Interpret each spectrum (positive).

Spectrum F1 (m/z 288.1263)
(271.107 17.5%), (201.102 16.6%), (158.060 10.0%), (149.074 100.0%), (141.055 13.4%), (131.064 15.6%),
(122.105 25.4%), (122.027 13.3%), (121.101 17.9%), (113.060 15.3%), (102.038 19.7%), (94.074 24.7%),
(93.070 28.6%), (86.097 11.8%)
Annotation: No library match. No confident formula. By mass alone: 141.055 C7H9O3+, 121.101 C9H13+, 113.060 C6H9O2+, 93.070 C7H9+, 86.097 C5H12N+. tR 8.5 min.

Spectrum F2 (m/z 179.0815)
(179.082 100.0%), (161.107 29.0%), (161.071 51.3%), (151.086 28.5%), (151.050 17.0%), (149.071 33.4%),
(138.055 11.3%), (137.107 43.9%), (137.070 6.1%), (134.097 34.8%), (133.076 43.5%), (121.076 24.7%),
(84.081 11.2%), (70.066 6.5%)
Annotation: Best ion formula, uncertain: C9H11N2O2+. Confidence 0.76. tR 7.7 min.

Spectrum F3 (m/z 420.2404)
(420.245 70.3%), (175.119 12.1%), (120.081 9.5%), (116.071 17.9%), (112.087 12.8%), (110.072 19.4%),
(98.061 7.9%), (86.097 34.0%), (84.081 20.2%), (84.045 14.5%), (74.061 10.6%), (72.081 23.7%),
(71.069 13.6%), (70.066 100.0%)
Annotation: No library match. No confident formula. By mass alone: 116.071 C5H10NO2+, 110.072 C5H8N3+, 86.097 C5H12N+, 84.081 C5H10N+, 84.045 C4H6NO+. Often a marker: 110.072 (histidine immonium), 86.097 (leucine or isoleucine immonium), 84.081 (lysine or pipecolate immonium); isomers are possible. tR 7.5 min.

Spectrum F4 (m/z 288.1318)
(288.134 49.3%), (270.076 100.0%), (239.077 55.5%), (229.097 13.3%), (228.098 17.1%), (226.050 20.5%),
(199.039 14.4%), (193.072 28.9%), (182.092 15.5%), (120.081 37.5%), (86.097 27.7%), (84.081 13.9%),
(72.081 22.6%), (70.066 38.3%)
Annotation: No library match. No confident formula. By mass alone: 120.081 C8H10N+, 86.097 C5H12N+, 84.081 C5H10N+. Often a marker: 120.081 (phenylalanine immonium), 86.097 (leucine or isoleucine immonium); isomers are possible. tR 8.1 min.

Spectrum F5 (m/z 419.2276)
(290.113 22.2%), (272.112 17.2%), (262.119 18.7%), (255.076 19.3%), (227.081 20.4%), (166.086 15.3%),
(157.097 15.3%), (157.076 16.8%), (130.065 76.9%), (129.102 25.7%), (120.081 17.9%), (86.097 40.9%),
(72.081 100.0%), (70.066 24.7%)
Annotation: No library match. No confident formula. By mass alone: 157.076 C10H9N2+, 130.065 C9H8N+, 129.102 C6H13N2O+, 120.081 C8H10N+, 86.097 C5H12N+. Often a marker: 130.065 (indole methylene), 120.081 (phenylalanine immonium), 86.097 (leucine or isoleucine immonium); isomers are possible. tR 8.2 min.

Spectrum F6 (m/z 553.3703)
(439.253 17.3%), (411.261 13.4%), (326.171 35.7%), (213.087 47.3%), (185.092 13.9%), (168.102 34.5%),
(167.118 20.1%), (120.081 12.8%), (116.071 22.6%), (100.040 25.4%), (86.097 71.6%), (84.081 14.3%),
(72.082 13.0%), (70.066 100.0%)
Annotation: Best ion formula, uncertain: C27H49N6O6+. Confidence 0.57. tR 8.3 min.

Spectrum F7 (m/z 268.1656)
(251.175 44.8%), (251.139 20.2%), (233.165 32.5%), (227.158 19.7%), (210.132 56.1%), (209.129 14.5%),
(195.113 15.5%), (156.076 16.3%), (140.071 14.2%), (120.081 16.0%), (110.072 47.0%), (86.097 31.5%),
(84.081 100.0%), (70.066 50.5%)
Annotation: Best ion formula, uncertain: C13H22N3O3+. Confidence 0.83. tR 7.8 min.

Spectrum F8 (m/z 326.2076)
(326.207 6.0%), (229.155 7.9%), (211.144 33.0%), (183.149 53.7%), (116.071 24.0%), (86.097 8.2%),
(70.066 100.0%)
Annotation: Tentatively Pro-Ile-Pro, CCC(C)C(NC(=O)C1CCCN1)C(=O)N1CCCC1C(=O)O or a related isomer (C16H27N3O4, [M+H]+). Confidence 0.50. tR 7.7 min.
Possible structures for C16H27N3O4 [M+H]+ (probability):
Pro-Ile-Pro, CCC(C)C(NC(=O)C1CCCN1)C(=O)N1CCCC1C(=O)O 39%
Pro-Leu-Pro, CC(C)CC(NC(=O)C1CCCN1)C(=O)N1CCCC1C(=O)O 7%
Ile-Pro-Pro, CCC(C)C(N)C(=O)N1CCCC1C(=O)N1CCCC1C(=O)O 4%
not listed 50%

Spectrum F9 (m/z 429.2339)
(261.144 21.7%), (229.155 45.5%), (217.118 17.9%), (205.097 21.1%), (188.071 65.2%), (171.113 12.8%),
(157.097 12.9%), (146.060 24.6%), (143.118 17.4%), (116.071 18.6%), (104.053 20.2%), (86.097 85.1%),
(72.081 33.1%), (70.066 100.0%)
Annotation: Ion C19H33N4O7+, likely [M+H]+ of C19H32N4O7; structure open. This scan alone may not settle the call. Confidence 0.91. tR 7.6 min.

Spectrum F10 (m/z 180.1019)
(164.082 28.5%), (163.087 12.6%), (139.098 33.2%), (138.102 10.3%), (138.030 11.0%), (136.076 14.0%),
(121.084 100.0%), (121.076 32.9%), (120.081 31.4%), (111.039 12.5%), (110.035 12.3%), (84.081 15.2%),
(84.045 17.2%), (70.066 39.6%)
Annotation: Ion C10H14NO2+, likely [M+H]+ of C10H13NO2; structure open. tR 7.5 min.

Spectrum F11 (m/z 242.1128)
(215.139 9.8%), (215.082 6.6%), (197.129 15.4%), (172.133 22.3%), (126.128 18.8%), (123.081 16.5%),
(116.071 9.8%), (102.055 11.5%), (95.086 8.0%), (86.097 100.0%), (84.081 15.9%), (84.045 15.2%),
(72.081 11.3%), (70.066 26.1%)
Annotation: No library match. No confident formula. By mass alone: 116.071 C5H10NO2+, 102.055 C4H8NO2+, 86.097 C5H12N+, 84.081 C5H10N+, 84.045 C4H6NO+. Often a marker: 86.097 (leucine or isoleucine immonium), 84.081 (lysine or pipecolate immonium), 84.045 (glutamate or glutamine fragment); isomers are possible. tR 8.0 min.

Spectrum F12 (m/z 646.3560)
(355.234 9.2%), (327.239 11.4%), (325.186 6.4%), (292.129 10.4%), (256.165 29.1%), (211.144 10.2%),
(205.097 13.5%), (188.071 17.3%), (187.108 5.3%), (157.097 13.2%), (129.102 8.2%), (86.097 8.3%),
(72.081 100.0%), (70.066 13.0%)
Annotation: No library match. No confident formula. By mass alone: 157.097 C7H13N2O2+, 129.102 C6H13N2O+, 86.097 C5H12N+. tR 8.3 min.

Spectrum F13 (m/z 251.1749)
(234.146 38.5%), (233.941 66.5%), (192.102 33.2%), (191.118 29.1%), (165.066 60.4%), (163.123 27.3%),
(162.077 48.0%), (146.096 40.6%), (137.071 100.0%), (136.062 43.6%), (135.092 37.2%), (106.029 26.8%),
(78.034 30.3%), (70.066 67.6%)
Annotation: Best ion formula, uncertain: C14H23N2O2+. This scan alone may not settle the call. Confidence 0.76. tR 8.2 min.

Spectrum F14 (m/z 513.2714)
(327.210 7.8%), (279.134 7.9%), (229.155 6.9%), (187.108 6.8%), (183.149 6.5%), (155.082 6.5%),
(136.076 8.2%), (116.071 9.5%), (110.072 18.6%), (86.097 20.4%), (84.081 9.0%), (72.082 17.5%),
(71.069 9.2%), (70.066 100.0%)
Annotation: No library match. No confident formula. By mass alone: 155.082 C7H11N2O2+, 136.076 C8H10NO+, 116.071 C5H10NO2+, 110.072 C5H8N3+, 86.097 C5H12N+. Often a marker: 110.072 (histidine immonium), 86.097 (leucine or isoleucine immonium); isomers are possible. tR 7.8 min.

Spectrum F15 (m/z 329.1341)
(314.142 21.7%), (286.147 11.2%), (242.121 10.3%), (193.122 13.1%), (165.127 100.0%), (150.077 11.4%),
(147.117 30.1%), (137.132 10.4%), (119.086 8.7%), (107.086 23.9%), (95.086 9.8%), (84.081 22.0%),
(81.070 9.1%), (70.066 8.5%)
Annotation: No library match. Tentative formulas, best first: C14H21N2O7+ (73% of fragment height). By mass alone: 165.127 C11H17O+, 150.077 C6H8N5+, 147.117 C11H15+, 107.086 C8H11+, 84.081 C5H10N+. Often a marker: 84.081 (lysine or pipecolate immonium); isomers are possible. tR 8.3 min.

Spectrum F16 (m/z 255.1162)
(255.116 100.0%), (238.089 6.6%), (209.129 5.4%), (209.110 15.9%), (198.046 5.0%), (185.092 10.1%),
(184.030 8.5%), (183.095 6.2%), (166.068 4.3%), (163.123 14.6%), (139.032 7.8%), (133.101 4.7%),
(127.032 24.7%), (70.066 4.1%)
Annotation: Best ion formula, uncertain: C12H19N2O2S+. Confidence 0.76. tR 8.4 min.

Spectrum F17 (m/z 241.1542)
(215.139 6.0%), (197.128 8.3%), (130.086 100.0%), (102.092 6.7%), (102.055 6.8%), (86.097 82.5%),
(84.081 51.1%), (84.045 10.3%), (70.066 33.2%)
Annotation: Best ion formula, uncertain: C12H21N2O3+. This spectrum alone may not be enough to confirm it. Confidence 0.57. tR 7.8 min.

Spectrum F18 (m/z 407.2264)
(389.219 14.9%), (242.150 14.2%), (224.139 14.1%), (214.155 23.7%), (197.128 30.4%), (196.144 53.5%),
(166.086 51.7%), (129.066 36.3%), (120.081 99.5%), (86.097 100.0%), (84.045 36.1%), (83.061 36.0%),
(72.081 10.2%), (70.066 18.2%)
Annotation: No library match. Tentative formulas, best first: C18H32N4NaO5+ (88% of fragment height). By mass alone: 129.066 C5H9N2O2+, 120.081 C8H10N+, 86.097 C5H12N+, 84.045 C4H6NO+, 83.061 C4H7N2+. Often a marker: 120.081 (phenylalanine immonium), 86.097 (leucine or isoleucine immonium), 84.045 (glutamate or glutamine fragment); isomers are possible. tR 8.0 min.

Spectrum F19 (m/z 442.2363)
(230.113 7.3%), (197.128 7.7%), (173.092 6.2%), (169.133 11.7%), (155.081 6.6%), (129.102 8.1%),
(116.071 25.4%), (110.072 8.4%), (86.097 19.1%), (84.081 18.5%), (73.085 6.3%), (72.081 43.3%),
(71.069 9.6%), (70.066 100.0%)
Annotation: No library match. No confident formula. By mass alone: 169.133 C9H17N2O+, 116.071 C5H10NO2+, 110.072 C5H8N3+, 86.097 C5H12N+, 84.081 C5H10N+. Often a marker: 86.097 (leucine or isoleucine immonium), 84.081 (lysine or pipecolate immonium); isomers are possible. tR 7.6 min.

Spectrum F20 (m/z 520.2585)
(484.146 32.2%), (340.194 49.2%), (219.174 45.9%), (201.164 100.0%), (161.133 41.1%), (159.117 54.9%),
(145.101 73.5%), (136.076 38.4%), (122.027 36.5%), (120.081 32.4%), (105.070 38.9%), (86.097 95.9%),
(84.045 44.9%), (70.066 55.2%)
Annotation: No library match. No confident formula. By mass alone: 161.133 C12H17+, 159.117 C12H15+, 145.101 C11H13+, 86.097 C5H12N+, 84.045 C4H6NO+. Often a marker: 86.097 (leucine or isoleucine immonium), 84.045 (glutamate or glutamine fragment); isomers are possible. tR 8.4 min.

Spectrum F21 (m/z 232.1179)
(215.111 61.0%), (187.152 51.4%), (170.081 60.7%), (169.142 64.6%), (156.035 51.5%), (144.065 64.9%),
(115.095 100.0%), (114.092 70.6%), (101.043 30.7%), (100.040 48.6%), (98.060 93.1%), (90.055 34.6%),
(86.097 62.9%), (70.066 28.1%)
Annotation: Ion C10H18NO5+, likely [M+H]+ of C10H17NO5; structure open. Confidence 0.82. tR 8.0 min.

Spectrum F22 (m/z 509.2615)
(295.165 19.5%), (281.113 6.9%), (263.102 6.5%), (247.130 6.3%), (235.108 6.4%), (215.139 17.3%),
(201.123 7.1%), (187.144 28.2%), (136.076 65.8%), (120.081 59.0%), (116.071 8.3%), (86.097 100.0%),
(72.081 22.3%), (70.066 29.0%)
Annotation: Best ion formula, uncertain: C24H37N4O8+. Confidence 0.67. tR 8.1 min.

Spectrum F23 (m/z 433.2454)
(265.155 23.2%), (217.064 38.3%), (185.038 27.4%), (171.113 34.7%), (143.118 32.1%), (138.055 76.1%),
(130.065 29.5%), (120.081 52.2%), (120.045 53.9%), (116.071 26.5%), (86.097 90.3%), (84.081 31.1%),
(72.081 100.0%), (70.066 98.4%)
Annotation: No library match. No confident formula. By mass alone: 171.113 C8H15N2O2+, 143.118 C7H15N2O+, 138.055 C7H8NO2+, 120.081 C8H10N+, 86.097 C5H12N+. Often a marker: 120.081 (phenylalanine immonium), 86.097 (leucine or isoleucine immonium); isomers are possible. tR 8.2 min.

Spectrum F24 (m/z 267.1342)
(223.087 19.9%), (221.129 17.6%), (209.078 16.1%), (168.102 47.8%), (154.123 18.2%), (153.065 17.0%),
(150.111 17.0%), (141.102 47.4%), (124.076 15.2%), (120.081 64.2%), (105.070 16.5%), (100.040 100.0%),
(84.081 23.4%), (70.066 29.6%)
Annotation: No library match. Tentative formulas, best first: C13H19N2O4+ (66% of fragment height). Top candidate: [M+H]+ of C13H18N2O4. Mass differences fit CH2O2 to 221.129. By mass alone: 154.123 C9H16NO+, 141.102 C7H13N2O+, 120.081 C8H10N+, 100.040 C4H6NO2+, 84.081 C5H10N+. Often a marker: 120.081 (phenylalanine immonium), 84.081 (lysine or pipecolate immonium); isomers are possible. tR 8.4 min.

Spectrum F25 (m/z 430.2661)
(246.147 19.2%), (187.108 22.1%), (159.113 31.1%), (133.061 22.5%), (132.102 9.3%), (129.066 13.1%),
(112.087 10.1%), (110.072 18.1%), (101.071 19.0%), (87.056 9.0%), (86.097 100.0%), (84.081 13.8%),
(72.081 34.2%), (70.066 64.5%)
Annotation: Best ion formula, uncertain: C19H36N5O6+. Another ion of the same compound would help confirm this. Confidence 0.60. tR 7.4 min.

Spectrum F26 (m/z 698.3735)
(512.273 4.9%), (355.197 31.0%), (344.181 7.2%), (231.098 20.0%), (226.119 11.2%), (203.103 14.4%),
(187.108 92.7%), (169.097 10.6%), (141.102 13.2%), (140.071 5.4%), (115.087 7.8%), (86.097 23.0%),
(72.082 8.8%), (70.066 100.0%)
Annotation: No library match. No confident formula. By mass alone: 169.097 C8H13N2O2+, 141.102 C7H13N2O+, 140.071 C7H10NO2+, 115.087 C5H11N2O+, 86.097 C5H12N+. Often a marker: 86.097 (leucine or isoleucine immonium); isomers are possible. tR 7.8 min.

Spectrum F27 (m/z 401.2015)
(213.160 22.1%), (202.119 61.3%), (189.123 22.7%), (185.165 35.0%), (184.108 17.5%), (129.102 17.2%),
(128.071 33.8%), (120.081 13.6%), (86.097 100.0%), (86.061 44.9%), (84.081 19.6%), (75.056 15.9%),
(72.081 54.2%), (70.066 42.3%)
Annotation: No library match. No confident formula. By mass alone: 129.102 C6H13N2O+, 128.071 C6H10NO2+, 86.097 C5H12N+, 86.061 C4H8NO+, 84.081 C5H10N+. Often a marker: 86.097 (leucine or isoleucine immonium), 84.081 (lysine or pipecolate immonium); isomers are possible. tR 7.9 min.

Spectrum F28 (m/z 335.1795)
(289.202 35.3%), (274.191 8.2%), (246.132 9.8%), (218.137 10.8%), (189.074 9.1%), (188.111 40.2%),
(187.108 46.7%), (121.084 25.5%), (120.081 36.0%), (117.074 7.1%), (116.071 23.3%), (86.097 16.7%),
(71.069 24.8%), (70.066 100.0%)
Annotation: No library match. No confident formula. By mass alone: 120.081 C8H10N+, 116.071 C5H10NO2+, 86.097 C5H12N+. Often a marker: 120.081 (phenylalanine immonium), 86.097 (leucine or isoleucine immonium); isomers are possible. tR 7.8 min.

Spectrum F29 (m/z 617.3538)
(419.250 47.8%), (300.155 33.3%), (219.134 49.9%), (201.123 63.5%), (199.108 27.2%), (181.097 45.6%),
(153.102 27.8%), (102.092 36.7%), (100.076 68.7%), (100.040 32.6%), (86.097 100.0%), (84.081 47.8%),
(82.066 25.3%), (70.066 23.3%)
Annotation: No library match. Tentative formulas, best first: C32H49N4O8+ (96% of fragment height). By mass alone: 102.092 C5H12NO+, 100.076 C5H10NO+, 100.040 C4H6NO2+, 86.097 C5H12N+, 84.081 C5H10N+. Often a marker: 86.097 (leucine or isoleucine immonium), 84.081 (lysine or pipecolate immonium); isomers are possible. tR 8.4 min.

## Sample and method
Source: Streptomyces clavuligerus
MS platform: Q Exactive
Extract: methanol
Genotype: nocE overexpression
Title: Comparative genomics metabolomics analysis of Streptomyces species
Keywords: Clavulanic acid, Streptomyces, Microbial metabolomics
